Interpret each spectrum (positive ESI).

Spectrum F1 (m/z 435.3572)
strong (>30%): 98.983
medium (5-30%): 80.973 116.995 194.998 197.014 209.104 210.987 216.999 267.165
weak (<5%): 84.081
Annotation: Composition C24H52O4P+; not identified further. A better scan would help confirm this. tR 7.9 min.

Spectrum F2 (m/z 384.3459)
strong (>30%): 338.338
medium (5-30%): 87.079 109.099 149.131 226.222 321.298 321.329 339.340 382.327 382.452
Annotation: Composition C23H46NO3+; not identified further. A better scan would help confirm this. tR 7.7 min.

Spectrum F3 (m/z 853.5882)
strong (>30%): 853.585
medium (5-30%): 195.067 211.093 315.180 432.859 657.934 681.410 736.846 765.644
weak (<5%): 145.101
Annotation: Best ion formula, uncertain: C42H86NaO15+. Another ion of the same compound would help confirm this. tR 6.1 min.

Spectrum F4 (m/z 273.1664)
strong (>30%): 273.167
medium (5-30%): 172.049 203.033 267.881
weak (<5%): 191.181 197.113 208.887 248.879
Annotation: Best ion formula, uncertain: C12H26NaO5+. A better scan would help confirm this. tR 3.0 min.

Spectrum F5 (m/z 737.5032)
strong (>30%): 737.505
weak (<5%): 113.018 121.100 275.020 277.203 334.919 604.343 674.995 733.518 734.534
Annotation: Best ion formula, uncertain: C36H74NaO13+. Another ion of the same compound would help confirm this. tR 5.6 min.

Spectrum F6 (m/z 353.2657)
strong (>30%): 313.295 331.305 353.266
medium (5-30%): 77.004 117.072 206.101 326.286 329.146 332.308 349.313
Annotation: Composition C19H38NaO4+; not identified further. Another ion of the same compound would help confirm this. Much of the strong signal is not assigned to this ion. tR 7.2 min.

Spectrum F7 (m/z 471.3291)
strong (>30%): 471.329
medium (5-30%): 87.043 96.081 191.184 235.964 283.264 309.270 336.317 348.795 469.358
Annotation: Best ion formula, uncertain: C24H48NaO7+. Another ion of the same compound would help confirm this. tR 7.4 min.

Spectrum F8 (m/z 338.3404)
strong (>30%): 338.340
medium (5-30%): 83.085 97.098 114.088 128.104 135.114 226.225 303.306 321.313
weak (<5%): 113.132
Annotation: Probably FA 22:1 amide, C22H43NO, as [M+H]+. tR 8.4 min.

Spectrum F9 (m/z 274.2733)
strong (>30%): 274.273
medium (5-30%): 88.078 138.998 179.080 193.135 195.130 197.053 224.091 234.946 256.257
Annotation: Best ion formula, uncertain: C16H36NO2+. tR 5.0 min.

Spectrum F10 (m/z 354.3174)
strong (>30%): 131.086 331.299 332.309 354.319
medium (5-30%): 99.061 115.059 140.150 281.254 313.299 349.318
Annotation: Fragments with one fitting formula: 131.086 C10H11+. Formula: undetermined. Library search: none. tR 7.3 min.

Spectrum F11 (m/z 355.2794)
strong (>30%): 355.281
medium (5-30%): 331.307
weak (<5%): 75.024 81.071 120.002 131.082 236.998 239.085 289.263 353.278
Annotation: Best ion formula, uncertain: C19H40NaO4+. Another ion of the same compound would help confirm this. tR 6.8 min.

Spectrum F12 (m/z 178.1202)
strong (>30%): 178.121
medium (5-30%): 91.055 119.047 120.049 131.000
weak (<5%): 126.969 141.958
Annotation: Best ion formula, uncertain: C9H17NNaO+. A better scan would help confirm this. tR 5.5 min.

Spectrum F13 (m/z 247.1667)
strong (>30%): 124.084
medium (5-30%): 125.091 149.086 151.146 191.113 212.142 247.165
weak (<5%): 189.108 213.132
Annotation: Composition C12H19N6+; not identified further. A better scan would help confirm this. Much of the strong signal is not assigned to this ion. tR 7.4 min.

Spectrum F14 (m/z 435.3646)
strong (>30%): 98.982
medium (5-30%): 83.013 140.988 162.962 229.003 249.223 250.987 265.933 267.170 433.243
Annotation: Best ion formula, uncertain: C24H51O6+. A better scan would help confirm this. Much of the strong signal is not assigned to this ion. tR 7.5 min.

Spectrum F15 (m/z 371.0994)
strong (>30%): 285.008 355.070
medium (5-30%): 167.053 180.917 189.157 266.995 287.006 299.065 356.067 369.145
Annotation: Reads as siloxane background ion. tR 8.2 min.

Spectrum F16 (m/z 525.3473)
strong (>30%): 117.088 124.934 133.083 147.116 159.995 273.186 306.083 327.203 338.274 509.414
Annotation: Fragments with one fitting formula: 147.116 C11H15+. Formula: undetermined. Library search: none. tR 6.9 min.

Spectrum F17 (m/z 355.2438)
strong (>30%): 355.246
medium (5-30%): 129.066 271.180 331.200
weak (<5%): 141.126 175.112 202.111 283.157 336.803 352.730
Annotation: Best ion formula, uncertain: C18H36NaO5+. Another ion of the same compound would help confirm this. tR 4.8 min.

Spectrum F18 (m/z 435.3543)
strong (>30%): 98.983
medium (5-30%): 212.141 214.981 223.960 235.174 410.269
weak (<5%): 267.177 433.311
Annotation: Tentatively 2-amino-6-(octadecanoylamino)hexanoic acid, CCCCCCCCCCCCCCCCCC(=O)NCCCCC(N)C(=O)O or a related isomer (C24H48N2O3, [M+Na]+). A better scan would help confirm this. tR 7.5 min.
Chance of each structure for C24H48N2O3 [M+Na]+: 2-amino-6-(octadecanoylamino)hexanoic acid, CCCCCCCCCCCCCCCCCC(=O)NCCCCC(N)C(=O)O 0.54; not listed 0.46

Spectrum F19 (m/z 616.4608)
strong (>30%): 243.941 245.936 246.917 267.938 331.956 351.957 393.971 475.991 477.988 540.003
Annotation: Best ion formula, uncertain: C30H66NO11+. A better scan would help confirm this. Much of the strong signal is not assigned to this ion. tR 5.1 min.

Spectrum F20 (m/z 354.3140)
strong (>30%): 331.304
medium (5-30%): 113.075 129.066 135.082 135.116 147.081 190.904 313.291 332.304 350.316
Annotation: Composition C23H41NNa+; not identified further. Another ion of the same compound would help confirm this. Much of the strong signal is not assigned to this ion. tR 7.8 min.

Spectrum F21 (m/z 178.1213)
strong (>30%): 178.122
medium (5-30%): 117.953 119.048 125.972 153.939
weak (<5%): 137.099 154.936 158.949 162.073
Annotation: Best ion formula, uncertain: C11H16NO+. A better scan would help confirm this. tR 3.4 min.

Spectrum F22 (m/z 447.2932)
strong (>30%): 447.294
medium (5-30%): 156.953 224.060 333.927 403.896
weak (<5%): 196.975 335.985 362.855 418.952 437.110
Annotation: Best ion formula, uncertain: C21H44NaO8+. Another ion of the same compound would help confirm this. tR 4.1 min.

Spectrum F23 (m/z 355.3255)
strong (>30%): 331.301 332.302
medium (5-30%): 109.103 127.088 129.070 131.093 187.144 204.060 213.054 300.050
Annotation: Fragments with one fitting formula: 129.070 C10H9+. Formula: undetermined. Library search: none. tR 6.9 min.

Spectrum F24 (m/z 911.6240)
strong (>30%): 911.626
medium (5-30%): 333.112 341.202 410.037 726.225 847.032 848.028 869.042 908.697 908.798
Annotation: Best ion formula, uncertain: C45H92NaO16+. Another ion of the same compound would help confirm this. tR 6.4 min.

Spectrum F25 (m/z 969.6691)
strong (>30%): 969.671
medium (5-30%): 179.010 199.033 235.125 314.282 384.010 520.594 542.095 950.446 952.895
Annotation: Best ion formula, uncertain: C48H98NaO17+. Another ion of the same compound would help confirm this. tR 6.6 min.

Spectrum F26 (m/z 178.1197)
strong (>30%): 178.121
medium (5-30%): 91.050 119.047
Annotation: Best ion formula, uncertain: C9H17NNaO+. A better scan would help confirm this. tR 2.5 min.
Peak formulas, by exact mass: 119.047 C6H8NaO+; 178.121 precursor

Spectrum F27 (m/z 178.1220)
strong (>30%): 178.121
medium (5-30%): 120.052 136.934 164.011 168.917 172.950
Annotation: Best ion formula, uncertain: C11H16NO+. tR 2.6 min.

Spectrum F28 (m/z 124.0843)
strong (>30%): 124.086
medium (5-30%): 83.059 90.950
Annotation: Best ion formula, uncertain: C6H10N3+. tR 7.7 min.
Peak formulas, by exact mass: 83.059 C4H7N2+; 124.086 precursor

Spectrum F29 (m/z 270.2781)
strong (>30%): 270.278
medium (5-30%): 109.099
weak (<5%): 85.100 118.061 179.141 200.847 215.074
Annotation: Best ion formula, uncertain: C17H36NO+. A better scan would help confirm this. tR 7.7 min.

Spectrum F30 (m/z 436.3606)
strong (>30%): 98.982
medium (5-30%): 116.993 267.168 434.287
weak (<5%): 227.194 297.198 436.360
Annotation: Best ion formula, uncertain: C24H52O4P+. What was isolated is the M+1 isotope of that ion. tR 7.9 min.

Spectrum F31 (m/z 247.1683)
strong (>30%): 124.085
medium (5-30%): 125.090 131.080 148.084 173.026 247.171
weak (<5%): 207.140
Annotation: Best ion formula, uncertain: C12H19N6+. A better scan would help confirm this. Much of the strong signal is not assigned to this ion. tR 8.2 min.

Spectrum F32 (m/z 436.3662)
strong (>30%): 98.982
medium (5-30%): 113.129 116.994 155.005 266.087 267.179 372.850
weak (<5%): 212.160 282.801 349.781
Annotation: Best ion formula, uncertain: C24H52O4P+. What was isolated is the M+1 isotope of that ion. tR 7.5 min.

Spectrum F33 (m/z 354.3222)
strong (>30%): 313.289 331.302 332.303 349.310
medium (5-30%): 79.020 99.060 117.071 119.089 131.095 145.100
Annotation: Fragments with one fitting formula: 145.100 C11H13+. Formula: undetermined. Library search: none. tR 7.6 min.

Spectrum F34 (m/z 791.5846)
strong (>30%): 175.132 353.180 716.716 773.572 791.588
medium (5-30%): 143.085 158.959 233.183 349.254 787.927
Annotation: Best ion formula, uncertain: C42H84N2O9P+. A better scan would help confirm this. tR 5.9 min.

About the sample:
Instrument: maXis
Study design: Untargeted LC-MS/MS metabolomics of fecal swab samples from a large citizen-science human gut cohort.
Sample metadata: run type: blank
Data set: AmericanGut3K dataset
